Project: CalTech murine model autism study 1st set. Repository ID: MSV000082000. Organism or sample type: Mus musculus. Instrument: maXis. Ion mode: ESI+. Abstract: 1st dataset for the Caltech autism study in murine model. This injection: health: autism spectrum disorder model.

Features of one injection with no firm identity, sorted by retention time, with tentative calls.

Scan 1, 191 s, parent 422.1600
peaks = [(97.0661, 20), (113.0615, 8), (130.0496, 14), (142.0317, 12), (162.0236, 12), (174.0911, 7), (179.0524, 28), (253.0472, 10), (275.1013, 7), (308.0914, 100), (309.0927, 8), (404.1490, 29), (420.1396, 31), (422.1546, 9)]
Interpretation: Ion formula probably C16H28N3O8S+. This scan alone may not settle the call.
Peak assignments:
  422.1546: precursor
  404.1490: C16H26N3O7S+ (H2O lost)
  275.1013: C14H15N2O4+
  253.0472: C7H13N2O6S+
  179.0524: C10H11OS+
  174.0911: C11H12NO+
  162.0236: C8H6N2S+•
  142.0317: C6H8NOS+
  130.0496: C5H8NO3+

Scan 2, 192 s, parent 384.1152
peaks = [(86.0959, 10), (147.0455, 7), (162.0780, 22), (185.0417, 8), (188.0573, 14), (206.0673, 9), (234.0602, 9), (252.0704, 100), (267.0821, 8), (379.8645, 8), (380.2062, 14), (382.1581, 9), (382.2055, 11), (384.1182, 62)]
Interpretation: Low-mass fragments fit 86.0959 C5H12N+. No formula scored well. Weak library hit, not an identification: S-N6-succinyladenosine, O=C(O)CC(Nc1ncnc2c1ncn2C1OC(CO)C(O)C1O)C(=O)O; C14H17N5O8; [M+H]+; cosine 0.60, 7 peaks.

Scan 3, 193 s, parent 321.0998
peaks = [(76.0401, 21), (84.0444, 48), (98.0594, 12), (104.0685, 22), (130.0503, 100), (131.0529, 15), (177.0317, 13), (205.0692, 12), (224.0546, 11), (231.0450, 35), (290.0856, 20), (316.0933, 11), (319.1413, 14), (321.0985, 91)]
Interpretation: Low-mass fragments fit 84.0444 C4H6NO+, 76.0401 C2H6NO2+. No formula scored well. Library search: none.

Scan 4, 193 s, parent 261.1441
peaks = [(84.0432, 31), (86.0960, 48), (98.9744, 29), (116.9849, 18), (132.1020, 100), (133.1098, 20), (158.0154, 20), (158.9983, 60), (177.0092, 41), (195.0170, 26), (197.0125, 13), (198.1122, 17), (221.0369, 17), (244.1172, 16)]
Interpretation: Neutral losses: NH3 to 244.1172, C5H7NO3 to 132.1020. Low-mass fragments fit 132.1020 C6H14NO2+, 86.0960 C5H12N+. No formula scored well. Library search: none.

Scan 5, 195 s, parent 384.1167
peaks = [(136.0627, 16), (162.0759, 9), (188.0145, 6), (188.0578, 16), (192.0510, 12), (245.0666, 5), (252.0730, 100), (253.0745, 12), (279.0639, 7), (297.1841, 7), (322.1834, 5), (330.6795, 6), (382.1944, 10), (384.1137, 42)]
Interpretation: Tentatively S-N6-succinyladenosine, O=C(O)CC(Nc1ncnc2c1ncn2C1OC(CO)C(O)C1O)C(=O)O or a related isomer (C14H17N5O8, [M+H]+). Class: Purine nucleosides.
Structure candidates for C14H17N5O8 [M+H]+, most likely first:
  0.45 S-N6-succinyladenosine, O=C(O)CC(Nc1ncnc2c1ncn2C1OC(CO)C(O)C1O)C(=O)O
  0.55 other
Peak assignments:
  384.1137: precursor
  245.0666: C11H9N4O3+
  188.0578: C10H8N2O2+•
  136.0627: C7H8N2O+•

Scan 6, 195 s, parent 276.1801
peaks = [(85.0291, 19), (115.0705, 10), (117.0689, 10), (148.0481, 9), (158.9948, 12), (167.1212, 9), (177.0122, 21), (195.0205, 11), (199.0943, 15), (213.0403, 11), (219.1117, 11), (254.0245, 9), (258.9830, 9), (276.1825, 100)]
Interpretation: Low-mass fragments fit 85.0291 C4H5O2+. No formula scored well. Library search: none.

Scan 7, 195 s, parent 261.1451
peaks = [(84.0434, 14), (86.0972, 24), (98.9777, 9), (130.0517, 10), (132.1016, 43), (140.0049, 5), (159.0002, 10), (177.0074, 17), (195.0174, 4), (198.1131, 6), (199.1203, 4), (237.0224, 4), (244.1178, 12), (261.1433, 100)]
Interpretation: Tentatively gamma-Glutamylleucine, CC(C)CC(NC(=O)CCC(N)C(=O)O)C(=O)O or a related isomer (C11H20N2O5, [M+H]+). Class: Carboxylic acids and derivatives.
Structure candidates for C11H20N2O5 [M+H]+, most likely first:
  0.45 gamma-Glutamylleucine, CC(C)CC(NC(=O)CCC(N)C(=O)O)C(=O)O
  0.22 gamma-Glu-Ile, CCC(C)C(NC(=O)CCC(N)C(=O)O)C(=O)O
  0.07 2-[[(4S)-4-amino-4-carboxybutanoyl]amino]hexanoic acid, CCCCC(NC(=O)CCC(N)C(=O)O)C(=O)O
  0.26 other
Peak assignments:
  261.1433: precursor
  244.1178: C11H18NO5+ (NH3 lost)
  198.1131: C10H16NO3+ (CH5NO2 lost)
  132.1016: C6H14NO2+
  130.0517: C8H6N2+•
  86.0972: C5H12N+
  84.0434: C4H6NO+

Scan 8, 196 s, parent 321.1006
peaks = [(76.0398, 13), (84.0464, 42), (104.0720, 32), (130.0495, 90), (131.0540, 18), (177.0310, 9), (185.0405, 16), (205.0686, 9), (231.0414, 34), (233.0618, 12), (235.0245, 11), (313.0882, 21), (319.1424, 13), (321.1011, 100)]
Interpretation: Low-mass fragments fit 130.0495 C5H8NO3+, 76.0398 C2H6NO2+. No formula scored well. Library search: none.

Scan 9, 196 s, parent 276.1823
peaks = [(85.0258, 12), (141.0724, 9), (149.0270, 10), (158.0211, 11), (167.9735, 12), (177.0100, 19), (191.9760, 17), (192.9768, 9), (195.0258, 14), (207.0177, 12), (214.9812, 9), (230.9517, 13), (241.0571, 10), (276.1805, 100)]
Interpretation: Ion formula probably C13H26NO5+. This scan alone may not settle the call. Some main peaks are unassigned, so the spectrum may be mixed.

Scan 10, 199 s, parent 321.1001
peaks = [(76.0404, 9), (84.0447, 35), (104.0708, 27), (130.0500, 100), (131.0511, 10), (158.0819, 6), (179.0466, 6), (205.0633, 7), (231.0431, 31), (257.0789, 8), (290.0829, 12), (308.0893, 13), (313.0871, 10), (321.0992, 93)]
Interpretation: Low-mass fragments fit 130.0500 C5H8NO3+, 104.0708 C4H10NO2+, 84.0447 C4H6NO+. No formula scored well. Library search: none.

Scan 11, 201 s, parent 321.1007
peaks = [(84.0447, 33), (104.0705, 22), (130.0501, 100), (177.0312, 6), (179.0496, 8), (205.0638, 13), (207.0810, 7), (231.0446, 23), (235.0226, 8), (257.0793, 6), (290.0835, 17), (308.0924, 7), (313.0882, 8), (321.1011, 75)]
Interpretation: Tentative formulas, best first: C14H17N4O3S+ (82% of fragment height). Top candidate: [M+H]+ of C14H16N4O3S. Under C14H17N4O3S+: fragments: 205.0638 C7H13N2O3S+, 130.0501 C5H8NO3+, 104.0705 C4H10NO2+, 84.0447 C4H6NO+. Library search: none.

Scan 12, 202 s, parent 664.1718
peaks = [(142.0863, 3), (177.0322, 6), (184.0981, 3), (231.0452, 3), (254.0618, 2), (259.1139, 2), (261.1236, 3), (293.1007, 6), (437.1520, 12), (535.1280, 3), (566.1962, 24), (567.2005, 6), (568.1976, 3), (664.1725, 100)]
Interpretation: Neutral losses: H3PO4 to 566.1962, C5H7NO3 to 535.1280. Low-mass fragments fit 142.0863 C7H12NO2+. No formula scored well. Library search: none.

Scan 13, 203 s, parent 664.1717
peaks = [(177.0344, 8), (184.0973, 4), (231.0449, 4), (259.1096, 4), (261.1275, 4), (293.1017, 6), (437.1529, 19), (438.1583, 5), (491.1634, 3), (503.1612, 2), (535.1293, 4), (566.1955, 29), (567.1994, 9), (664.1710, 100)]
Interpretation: Neutral losses: H3PO4 to 566.1955, C5H7NO3 to 535.1293. No formula scored well. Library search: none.

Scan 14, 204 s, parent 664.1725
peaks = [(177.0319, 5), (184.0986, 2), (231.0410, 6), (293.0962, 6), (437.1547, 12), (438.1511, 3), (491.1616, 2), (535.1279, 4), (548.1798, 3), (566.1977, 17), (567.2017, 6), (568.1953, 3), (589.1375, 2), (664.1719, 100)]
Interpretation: Neutral losses: C2H5NO2 to 589.1375, H3PO4 to 566.1977, C5H7NO3 to 535.1279. No formula scored well. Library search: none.

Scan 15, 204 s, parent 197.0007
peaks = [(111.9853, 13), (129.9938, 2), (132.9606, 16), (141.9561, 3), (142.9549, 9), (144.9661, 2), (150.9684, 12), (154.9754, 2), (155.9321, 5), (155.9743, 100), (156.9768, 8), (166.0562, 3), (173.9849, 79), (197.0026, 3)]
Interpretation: Reads as inorganic or metal-containing ion.

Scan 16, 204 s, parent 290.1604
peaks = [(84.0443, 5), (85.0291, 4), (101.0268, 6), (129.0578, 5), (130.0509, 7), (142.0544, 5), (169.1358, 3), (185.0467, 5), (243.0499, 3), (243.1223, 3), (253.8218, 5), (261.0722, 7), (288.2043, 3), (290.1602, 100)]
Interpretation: Ion formula probably C13H24NO6+. This scan alone may not settle the call.

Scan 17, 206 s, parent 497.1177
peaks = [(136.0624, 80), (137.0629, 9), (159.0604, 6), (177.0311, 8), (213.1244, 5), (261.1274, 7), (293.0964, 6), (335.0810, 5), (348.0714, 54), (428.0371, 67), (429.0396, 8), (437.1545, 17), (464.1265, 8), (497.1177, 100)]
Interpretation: Ion formula probably C18H22N6O9P+. This scan alone may not settle the call.
Structure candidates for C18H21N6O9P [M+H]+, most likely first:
  0.30 2-Amino-3-hydroxy-4-methylbenzoyl-AMP, Cc1ccc(C(=O)OP(=O)(O)OCC2OC(n3cnc4c(N)ncnc43)C(O)C2O)c(N)c1O
  0.05 Cc1ncc(COP(=O)(O)OC2C(CO)OC(n3cnc4c(N)ncnc43)C2O)c(C=O)c1O
  0.65 other

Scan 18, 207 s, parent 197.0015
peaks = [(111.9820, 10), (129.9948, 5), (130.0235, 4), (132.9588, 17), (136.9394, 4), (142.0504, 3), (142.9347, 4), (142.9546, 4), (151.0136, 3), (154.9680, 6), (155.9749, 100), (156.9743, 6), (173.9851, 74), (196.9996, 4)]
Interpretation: Reads as inorganic or metal-containing ion.

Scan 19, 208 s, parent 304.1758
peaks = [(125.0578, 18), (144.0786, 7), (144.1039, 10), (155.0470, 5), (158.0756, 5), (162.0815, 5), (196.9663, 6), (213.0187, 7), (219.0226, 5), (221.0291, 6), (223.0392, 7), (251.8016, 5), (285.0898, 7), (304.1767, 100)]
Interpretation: The ion is C14H26NO6+. This scan alone may not settle the call.

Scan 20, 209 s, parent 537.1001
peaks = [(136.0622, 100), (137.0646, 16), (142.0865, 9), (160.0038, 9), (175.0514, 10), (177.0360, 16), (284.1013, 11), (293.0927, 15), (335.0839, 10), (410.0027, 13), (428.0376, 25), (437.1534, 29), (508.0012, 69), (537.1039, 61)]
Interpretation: Low-mass fragments fit 142.0865 C7H12NO2+. No formula scored well. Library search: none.

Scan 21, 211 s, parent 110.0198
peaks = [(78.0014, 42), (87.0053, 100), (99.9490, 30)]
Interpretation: Probably not a sample metabolite as such: magnesium adduct ion, MgC2H7O2Na+. This scan alone may not settle the call.

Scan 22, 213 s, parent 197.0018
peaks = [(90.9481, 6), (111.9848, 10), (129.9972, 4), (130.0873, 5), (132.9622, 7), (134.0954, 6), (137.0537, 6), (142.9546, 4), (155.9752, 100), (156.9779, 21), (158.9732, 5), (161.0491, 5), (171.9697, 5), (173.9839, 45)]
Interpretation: Reads as inorganic or metal-containing ion.

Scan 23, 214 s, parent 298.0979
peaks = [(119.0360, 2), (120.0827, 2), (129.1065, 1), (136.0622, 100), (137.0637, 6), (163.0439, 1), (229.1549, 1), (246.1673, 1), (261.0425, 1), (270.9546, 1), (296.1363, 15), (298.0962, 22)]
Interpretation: Tentatively 5'-methylthioadenosine, CSCC1OC(n2cnc3c(N)ncnc32)C(O)C1O or a related isomer (C11H15N5O3S, [M+H]+).
Structure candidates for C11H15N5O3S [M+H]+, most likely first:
  0.22 5'-methylthioadenosine, CSCC1OC(n2cnc3c(N)ncnc32)C(O)C1O
  0.78 other
Peak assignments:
  298.0962: precursor
  136.0622: C5H6N5+

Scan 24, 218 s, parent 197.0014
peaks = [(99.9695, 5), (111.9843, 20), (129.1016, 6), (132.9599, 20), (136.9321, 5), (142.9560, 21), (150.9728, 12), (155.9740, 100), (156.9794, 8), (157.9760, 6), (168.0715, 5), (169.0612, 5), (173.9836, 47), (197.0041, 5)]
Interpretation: Reads as inorganic or metal-containing ion.

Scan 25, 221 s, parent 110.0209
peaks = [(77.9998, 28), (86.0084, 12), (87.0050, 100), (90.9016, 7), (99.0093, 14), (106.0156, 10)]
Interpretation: Probably not a sample metabolite as such: magnesium adduct ion, MgC2H4N3O+. This scan alone may not settle the call.

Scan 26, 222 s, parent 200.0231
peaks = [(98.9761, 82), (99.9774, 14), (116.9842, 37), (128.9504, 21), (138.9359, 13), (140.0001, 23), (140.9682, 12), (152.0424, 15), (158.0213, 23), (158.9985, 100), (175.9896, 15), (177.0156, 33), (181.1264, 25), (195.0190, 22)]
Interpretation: Probably not a sample metabolite as such: calcium adduct ion, CaC6H10NO4+. This scan alone may not settle the call.

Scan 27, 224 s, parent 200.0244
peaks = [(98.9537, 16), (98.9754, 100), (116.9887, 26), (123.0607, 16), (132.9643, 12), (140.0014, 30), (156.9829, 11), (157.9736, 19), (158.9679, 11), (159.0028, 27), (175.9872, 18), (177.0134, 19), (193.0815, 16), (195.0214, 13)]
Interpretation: Probably not a sample metabolite as such: calcium adduct ion, CaC6H10NO4+. This scan alone may not settle the call.

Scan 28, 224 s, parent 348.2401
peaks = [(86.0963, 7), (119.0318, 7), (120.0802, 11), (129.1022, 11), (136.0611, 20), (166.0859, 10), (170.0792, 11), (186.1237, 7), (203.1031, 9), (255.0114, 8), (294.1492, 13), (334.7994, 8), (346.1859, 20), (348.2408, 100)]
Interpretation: Low-mass fragments fit 129.1022 C6H13N2O+, 120.0802 C8H10N+, 86.0963 C5H12N+. No formula scored well. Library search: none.

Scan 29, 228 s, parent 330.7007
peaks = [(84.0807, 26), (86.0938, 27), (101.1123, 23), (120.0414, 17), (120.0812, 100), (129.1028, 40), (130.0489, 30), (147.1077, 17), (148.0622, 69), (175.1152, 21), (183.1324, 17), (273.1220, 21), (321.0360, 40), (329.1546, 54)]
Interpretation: Low-mass fragments fit 130.0489 C5H8NO3+, 129.1028 C6H13N2O+, 120.0812 C8H10N+, 84.0807 C5H10N+. No formula scored well. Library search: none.
